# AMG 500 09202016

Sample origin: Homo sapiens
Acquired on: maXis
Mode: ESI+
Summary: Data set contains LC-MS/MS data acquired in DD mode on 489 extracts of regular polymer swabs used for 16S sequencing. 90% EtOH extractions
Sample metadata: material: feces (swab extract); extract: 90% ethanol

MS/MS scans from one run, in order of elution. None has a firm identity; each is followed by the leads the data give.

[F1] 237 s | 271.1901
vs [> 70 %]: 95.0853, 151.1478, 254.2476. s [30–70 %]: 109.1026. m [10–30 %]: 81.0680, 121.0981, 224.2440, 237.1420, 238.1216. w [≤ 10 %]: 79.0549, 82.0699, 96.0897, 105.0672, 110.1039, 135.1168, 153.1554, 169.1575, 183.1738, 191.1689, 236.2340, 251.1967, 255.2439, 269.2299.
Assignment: The ion is C15H27O4+. This scan alone may not settle the call.

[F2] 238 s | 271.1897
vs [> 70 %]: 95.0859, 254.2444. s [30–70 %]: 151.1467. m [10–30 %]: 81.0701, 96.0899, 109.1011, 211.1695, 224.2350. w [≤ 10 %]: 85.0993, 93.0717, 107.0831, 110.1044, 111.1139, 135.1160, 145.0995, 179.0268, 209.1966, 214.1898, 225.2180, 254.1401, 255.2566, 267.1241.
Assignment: Likely formula C15H26O4 ([M+H]+, ion C15H27O4+). This scan alone may not settle the call. Confidence 0.84.
Peaks: 81.0701 C6H9+ (loss of C9H18O4); 95.0859 C7H11+ (loss of C8H16O4); 109.1011 C8H13+ (loss of C7H14O4); 135.1160 C10H15+ (loss of C5H12O4); 151.1467 C11H19+ (loss of C4H8O4); 211.1695 C13H23O2+ (loss of C2H4O2)

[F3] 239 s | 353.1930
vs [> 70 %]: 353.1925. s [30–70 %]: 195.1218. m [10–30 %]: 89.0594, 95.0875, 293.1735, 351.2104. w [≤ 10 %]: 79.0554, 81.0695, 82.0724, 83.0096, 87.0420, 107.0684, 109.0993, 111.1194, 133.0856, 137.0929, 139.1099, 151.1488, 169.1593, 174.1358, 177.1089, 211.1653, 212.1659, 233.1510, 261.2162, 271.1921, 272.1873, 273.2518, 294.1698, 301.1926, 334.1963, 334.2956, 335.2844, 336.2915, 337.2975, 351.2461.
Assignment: Ion formula probably C17H30NaO6+. This scan alone may not settle the call. Confidence 0.80.
Peaks: 81.0695 C6H9+; 83.0096 C2H4NaO2+; 89.0594 C4H9O2+; 133.0856 C6H13O3+; 137.0929 C7H14NaO+; 195.1218 C8H19O5+ (loss of C9H11NaO); 211.1653 C11H24NaO2+ (loss of C6H6O4); 233.1510 C13H22NaO2+ (loss of C4H8O4); 293.1735 C17H25O4+ (loss of H5NaO2); 353.1925 C17H30NaO6+ (precursor)

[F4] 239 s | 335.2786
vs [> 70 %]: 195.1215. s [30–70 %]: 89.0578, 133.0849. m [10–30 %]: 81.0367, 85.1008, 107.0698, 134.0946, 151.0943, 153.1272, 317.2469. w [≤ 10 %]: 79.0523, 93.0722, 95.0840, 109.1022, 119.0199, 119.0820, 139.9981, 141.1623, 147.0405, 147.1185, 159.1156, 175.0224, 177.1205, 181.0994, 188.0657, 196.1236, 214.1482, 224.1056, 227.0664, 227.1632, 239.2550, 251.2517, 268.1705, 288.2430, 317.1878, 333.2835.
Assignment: Likely formula C18H38O5 ([M+H]+, ion C18H39O5+). This scan alone may not settle the call. Confidence 0.77.
Peaks: 85.1008 C6H13+; 107.0698 C4H11O3+; 141.1623 C10H21+ (loss of C8H18O5); 153.1272 C10H17O+ (loss of C8H22O4); 159.1156 C12H15+ (loss of C6H24O5); 195.1215 C8H19O5+ (loss of C10H20)
Chance of each structure for C18H38O5 [M+H]+: 28% 2-[2-[2-(2-decoxyethoxy)ethoxy]ethoxy]ethanol, CCCCCCCCCCOCCOCCOCCOCCO; 3% 2-[2-[2-[2-(3-methylnonoxy)ethoxy]ethoxy]ethoxy]ethanol, CCCCCCC(C)CCOCCOCCOCCOCCO; 69% none of these

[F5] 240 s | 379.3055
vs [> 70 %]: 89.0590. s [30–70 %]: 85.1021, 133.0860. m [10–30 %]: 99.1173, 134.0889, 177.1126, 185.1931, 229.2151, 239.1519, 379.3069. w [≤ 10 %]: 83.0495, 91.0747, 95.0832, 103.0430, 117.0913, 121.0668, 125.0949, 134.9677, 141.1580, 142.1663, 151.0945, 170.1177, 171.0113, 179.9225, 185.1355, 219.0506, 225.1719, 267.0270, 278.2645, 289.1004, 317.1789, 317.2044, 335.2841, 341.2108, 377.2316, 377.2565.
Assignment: Likely formula C20H42O6 ([M+H]+, ion C20H43O6+). Class: Organooxygen compounds. Confidence 0.84.
Peaks: 89.0590 C4H9O2+; 91.0747 C4H11O2+; 99.1173 C7H15+; 117.0913 C6H13O2+; 125.0949 C8H13O+; 133.0860 C6H13O3+; 229.2151 C14H29O2+ (loss of C6H14O4); 379.3069 C20H43O6+ (precursor)
Chance of each structure for C20H42O6 [M+H]+: 35% 2-[2-[2-[2-(2-decoxyethoxy)ethoxy]ethoxy]ethoxy]ethanol, CCCCCCCCCCOCCOCCOCCOCCOCCO; 6% CCCC(C)CCCCCOCCOCCOCCOCCOCCO; 6% CCCCCCC(C)CCOCCOCCOCCOCCOCCO; 5% CC(C)CCCCCCCOCCOCCOCCOCCOCCO; 4% CCCCCCCC(C)COCCOCCOCCOCCOCCO; 44% none of these

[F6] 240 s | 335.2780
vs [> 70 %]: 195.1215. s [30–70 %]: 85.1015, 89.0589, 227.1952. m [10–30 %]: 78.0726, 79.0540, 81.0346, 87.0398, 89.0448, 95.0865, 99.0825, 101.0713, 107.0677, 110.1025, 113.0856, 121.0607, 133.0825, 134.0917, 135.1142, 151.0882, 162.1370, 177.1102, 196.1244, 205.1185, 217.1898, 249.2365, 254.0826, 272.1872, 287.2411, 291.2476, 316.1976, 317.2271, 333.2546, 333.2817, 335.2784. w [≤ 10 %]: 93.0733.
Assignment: Ion formula probably C18H39O5+. Much of the strong signal is not assigned to this ion.

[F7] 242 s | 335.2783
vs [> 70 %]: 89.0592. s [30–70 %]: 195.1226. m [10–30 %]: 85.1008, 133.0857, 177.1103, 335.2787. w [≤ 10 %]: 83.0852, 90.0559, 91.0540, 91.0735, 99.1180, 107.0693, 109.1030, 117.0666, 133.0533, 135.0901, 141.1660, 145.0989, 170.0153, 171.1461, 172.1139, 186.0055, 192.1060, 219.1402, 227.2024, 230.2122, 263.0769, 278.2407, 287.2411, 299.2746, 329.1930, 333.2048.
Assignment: Likely formula C18H38O5 ([M+H]+, ion C18H39O5+). This scan alone may not settle the call. Confidence 0.77.
Peaks: 85.1008 C6H13+; 91.0540 C7H7+; 107.0693 C4H11O3+; 195.1226 C8H19O5+ (loss of C10H20); 335.2787 C18H39O5+ (precursor)
Chance of each structure for C18H38O5 [M+H]+: 28% 2-[2-[2-(2-decoxyethoxy)ethoxy]ethoxy]ethanol, CCCCCCCCCCOCCOCCOCCOCCO; 3% 2-[2-[2-[2-(3-methylnonoxy)ethoxy]ethoxy]ethoxy]ethanol, CCCCCCC(C)CCOCCOCCOCCOCCO; 69% none of these

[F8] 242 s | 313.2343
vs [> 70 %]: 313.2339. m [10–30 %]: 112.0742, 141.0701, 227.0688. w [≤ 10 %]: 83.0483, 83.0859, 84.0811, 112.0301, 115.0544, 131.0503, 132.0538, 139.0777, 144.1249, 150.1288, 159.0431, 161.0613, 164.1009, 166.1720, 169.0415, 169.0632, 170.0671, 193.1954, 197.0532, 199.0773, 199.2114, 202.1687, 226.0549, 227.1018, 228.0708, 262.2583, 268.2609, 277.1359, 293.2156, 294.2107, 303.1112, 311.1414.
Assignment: The ion is C16H34NaO4+. This ion alone may not settle the call.

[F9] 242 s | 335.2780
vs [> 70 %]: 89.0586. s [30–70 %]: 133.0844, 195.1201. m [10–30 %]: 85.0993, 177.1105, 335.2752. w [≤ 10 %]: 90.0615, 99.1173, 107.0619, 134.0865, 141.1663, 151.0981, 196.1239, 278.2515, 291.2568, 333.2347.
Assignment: The ion is C18H39O5+. This scan alone may not settle the call.

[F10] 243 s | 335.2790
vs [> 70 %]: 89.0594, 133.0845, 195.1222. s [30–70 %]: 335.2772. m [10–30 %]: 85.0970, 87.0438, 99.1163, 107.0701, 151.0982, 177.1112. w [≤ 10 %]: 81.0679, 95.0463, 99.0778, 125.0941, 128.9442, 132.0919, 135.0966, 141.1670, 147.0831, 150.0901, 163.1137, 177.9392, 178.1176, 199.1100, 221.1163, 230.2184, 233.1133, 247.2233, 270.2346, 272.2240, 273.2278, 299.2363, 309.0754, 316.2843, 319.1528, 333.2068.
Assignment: Likely formula C18H38O5 ([M+H]+, ion C18H39O5+). This scan alone may not settle the call. Confidence 0.81.
Peaks: 87.0438 C4H7O2+; 99.1163 C7H15+; 107.0701 C4H11O3+; 195.1222 C8H19O5+ (loss of C10H20); 335.2772 C18H39O5+ (precursor)
Chance of each structure for C18H38O5 [M+H]+: 27% 2-[2-[2-(2-decoxyethoxy)ethoxy]ethoxy]ethanol, CCCCCCCCCCOCCOCCOCCOCCO; 5% 2-[2-[2-[2-(3-methylnonoxy)ethoxy]ethoxy]ethoxy]ethanol, CCCCCCC(C)CCOCCOCCOCCOCCO; 5% 2-[2-[2-[2-(2-methylnonoxy)ethoxy]ethoxy]ethoxy]ethanol, CCCCCCCC(C)COCCOCCOCCOCCO; 3% 2-[2-[2-[2-(6-methylnonoxy)ethoxy]ethoxy]ethoxy]ethanol, CCCC(C)CCCCCOCCOCCOCCOCCO; 3% 2-[2-[2-[2-(4-methylnonoxy)ethoxy]ethoxy]ethoxy]ethanol, CCCCCC(C)CCCOCCOCCOCCOCCO; 57% none of these

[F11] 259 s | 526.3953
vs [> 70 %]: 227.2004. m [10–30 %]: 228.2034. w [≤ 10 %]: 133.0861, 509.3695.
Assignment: [M+NH4]+ of C26H52O9; probably CCCCCCCCCCCC(=O)OCCOCCOCCOCCOCCOCCOCCO or a near isomer. Confidence 0.73.
Peaks: 133.0861 C6H13O3+; 227.2004 C14H27O2+; 509.3695 C26H53O9+ (loss of NH3)
Chance of each structure for C26H52O9 [M+NH4]+: 73% CCCCCCCCCCCC(=O)OCCOCCOCCOCCOCCOCCOCCO; 27% none of these

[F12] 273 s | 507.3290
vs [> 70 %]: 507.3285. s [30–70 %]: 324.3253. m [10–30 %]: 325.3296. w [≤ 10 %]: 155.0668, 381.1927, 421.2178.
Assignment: Ion formula probably C27H48NaO7+. This ion alone may not settle the call.

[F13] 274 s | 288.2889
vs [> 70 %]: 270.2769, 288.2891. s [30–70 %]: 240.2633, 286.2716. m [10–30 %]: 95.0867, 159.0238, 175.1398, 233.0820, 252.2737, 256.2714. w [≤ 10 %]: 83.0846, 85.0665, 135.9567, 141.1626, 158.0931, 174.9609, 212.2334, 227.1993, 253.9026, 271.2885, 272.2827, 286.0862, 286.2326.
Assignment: The ion is C17H38NO2+.

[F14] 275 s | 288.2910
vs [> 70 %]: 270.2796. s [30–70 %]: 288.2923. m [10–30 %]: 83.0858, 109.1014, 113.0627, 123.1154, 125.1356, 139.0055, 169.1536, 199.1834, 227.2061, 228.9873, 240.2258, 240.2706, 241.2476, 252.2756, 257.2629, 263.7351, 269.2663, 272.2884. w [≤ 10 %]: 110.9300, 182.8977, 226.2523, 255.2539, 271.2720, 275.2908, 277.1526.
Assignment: Losses from the precursor: H2O to 270.2796. By mass alone: 83.0858 C6H11+. Tentative formulas, best first: C17H38NO2+ 0.33. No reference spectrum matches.

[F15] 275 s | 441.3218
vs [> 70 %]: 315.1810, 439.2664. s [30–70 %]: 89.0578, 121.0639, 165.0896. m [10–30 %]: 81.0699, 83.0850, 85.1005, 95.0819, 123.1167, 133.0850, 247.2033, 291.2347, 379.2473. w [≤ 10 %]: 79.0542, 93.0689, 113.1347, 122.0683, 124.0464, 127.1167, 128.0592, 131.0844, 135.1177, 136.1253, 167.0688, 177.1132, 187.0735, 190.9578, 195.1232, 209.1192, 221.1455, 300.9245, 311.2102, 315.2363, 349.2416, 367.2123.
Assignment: Likely formula C25H44O6 ([M+H]+, ion C25H45O6+). Confidence 0.77.
Peaks: 79.0542 C6H7+; 81.0699 C6H9+; 83.0850 C6H11+; 85.1005 C6H13+; 93.0689 C7H9+; 121.0639 C8H9O+; 123.1167 C9H15+; 131.0844 C10H11+; 165.0896 C10H13O2+; 167.0688 C9H11O3+; 315.1810 C16H27O6+ (loss of C9H18); 379.2473 C22H35O5+ (loss of C3H10O)
Chance of each structure for C25H44O6 [M+H]+: 20% CCCCCCC(C)(C)c1ccc(OCCOCCOCCOCCOCCO)cc1; 12% CCCCCCCCCc1ccc(OCCOCCOCCOCCOCCO)cc1; 68% none of these

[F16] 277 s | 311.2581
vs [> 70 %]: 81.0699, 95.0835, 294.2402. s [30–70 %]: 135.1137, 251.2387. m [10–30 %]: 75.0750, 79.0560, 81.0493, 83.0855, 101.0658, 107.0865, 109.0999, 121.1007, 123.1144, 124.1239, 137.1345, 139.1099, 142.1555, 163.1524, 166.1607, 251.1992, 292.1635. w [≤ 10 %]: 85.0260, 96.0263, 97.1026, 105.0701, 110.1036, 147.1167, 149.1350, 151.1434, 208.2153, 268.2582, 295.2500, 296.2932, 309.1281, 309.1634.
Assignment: The ion is C19H35O3+.
